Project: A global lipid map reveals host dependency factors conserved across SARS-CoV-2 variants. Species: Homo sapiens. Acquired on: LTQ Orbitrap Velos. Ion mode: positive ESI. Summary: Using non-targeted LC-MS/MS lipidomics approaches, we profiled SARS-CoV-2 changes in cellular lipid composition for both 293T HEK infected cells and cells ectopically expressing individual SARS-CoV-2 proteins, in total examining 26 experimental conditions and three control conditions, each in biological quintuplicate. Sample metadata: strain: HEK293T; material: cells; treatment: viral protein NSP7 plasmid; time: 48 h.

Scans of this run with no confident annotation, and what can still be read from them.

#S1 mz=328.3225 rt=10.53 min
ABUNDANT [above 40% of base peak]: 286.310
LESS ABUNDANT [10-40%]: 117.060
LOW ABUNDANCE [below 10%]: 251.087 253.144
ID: Composition C20H42NO2+; not identified further.

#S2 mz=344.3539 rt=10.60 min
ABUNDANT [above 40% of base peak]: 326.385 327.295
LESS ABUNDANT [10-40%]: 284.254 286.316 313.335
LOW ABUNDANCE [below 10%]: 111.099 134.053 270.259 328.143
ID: Best ion formula, uncertain: C21H46NO2+. A better scan would help confirm this. Some main peaks are unassigned, so the spectrum may be mixed.

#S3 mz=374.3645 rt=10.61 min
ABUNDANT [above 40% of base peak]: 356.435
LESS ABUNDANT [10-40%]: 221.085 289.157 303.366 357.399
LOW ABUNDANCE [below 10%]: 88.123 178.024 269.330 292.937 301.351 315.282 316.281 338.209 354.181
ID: Best ion formula, uncertain: C22H48NO3+. Another ion of the same compound would help confirm this. Some main peaks are unassigned, so the spectrum may be mixed.

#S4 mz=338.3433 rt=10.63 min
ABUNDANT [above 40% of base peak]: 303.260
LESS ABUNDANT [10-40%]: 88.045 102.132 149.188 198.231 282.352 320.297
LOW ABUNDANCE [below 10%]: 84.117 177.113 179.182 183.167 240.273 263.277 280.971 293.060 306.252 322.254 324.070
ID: Best ion formula, uncertain: C22H44NO+. A better scan would help confirm this. Some main peaks are unassigned, so the spectrum may be mixed.

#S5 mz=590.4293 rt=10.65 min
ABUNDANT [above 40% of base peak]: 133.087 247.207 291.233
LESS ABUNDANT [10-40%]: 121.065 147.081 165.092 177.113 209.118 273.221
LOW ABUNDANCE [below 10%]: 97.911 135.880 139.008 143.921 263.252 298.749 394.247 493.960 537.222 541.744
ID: Tentatively CCCCCCCCCc1ccc(OCCOCCOCCOCCOCCOCCOCCOCCO)cc1 or a related isomer (C31H56O9, [M+NH4]+). (p = 0.52).
Annotated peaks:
- 291.233 = C19H31O2+
- 247.207 = C17H27O+
- 209.118 = C12H17O3+
- 165.092 = C10H13O2+
- 147.081 = C10H11O+
- 121.065 = C8H9O+
Ranked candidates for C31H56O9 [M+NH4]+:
- CCCCCCCCCc1ccc(OCCOCCOCCOCCOCCOCCOCCOCCO)cc1, p=0.34
- CCC(C)CCC(CC)c1ccc(OCCOCCOCCOCCOCCOCCOCCOCCO)cc1, p=0.04
- CCCCCCC(C)(C)c1ccc(OCCOCCOCCOCCOCCOCCOCCOCCO)cc1, p=0.04
- CCCCC(CCCC)c1ccc(OCCOCCOCCOCCOCCOCCOCCOCCO)cc1, p=0.03
- something else, p=0.55

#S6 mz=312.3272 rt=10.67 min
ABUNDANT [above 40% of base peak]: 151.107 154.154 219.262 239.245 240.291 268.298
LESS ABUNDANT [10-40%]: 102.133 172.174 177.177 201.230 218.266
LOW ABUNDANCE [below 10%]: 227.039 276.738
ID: Best ion formula, uncertain: C20H42NO+. A better scan would help confirm this. Some main peaks are unassigned, so the spectrum may be mixed.

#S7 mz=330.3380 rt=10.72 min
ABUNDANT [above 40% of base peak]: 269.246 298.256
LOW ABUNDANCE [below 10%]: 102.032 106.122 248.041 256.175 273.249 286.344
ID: Best ion formula, uncertain: C20H44NO2+. Some main peaks are unassigned, so the spectrum may be mixed.

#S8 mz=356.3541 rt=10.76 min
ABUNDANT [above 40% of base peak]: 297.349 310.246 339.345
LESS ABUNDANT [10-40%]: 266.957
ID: Composition C22H46NO2+; not identified further.

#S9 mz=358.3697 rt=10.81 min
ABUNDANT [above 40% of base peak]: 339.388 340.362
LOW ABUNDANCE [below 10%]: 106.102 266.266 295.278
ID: Composition C22H48NO2+; not identified further.

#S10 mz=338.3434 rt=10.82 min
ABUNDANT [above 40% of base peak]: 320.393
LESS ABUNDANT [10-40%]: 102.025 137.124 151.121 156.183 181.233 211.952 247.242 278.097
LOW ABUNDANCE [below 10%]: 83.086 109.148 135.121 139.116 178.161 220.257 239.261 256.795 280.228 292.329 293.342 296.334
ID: Best ion formula, uncertain: C22H44NO+. A better scan would help confirm this. Some main peaks are unassigned, so the spectrum may be mixed.

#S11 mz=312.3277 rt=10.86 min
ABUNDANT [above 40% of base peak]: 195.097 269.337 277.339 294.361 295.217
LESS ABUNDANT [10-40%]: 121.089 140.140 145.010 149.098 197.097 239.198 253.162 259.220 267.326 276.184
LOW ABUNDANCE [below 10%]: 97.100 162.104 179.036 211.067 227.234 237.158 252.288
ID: Best ion formula, uncertain: C20H42NO+. A better scan would help confirm this. Some main peaks are unassigned, so the spectrum may be mixed.

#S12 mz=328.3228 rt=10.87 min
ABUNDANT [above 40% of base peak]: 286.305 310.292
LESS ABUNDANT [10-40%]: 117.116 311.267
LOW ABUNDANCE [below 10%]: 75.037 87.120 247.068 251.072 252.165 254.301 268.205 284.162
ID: Best ion formula, uncertain: C20H42NO2+. Some main peaks are unassigned, so the spectrum may be mixed.

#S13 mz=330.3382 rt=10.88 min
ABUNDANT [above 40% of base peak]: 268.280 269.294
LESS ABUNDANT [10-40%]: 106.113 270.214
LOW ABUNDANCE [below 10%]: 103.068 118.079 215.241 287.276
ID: Composition C20H44NO2+; not identified further. A better scan would help confirm this. Some main peaks are unassigned, so the spectrum may be mixed.

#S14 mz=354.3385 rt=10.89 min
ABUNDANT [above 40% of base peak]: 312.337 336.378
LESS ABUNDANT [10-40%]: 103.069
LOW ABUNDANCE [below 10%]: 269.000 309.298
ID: Best ion formula, uncertain: C22H44NO2+. A better scan would help confirm this. Some main peaks are unassigned, so the spectrum may be mixed.

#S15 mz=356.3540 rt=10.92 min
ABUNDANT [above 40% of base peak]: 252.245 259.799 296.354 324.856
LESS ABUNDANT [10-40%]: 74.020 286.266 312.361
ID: Composition C22H46NO2+; not identified further.

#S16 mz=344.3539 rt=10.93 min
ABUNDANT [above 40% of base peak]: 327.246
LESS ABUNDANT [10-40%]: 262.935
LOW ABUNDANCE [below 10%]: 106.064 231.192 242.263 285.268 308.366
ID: Best ion formula, uncertain: C21H46NO2+. Some main peaks are unassigned, so the spectrum may be mixed.
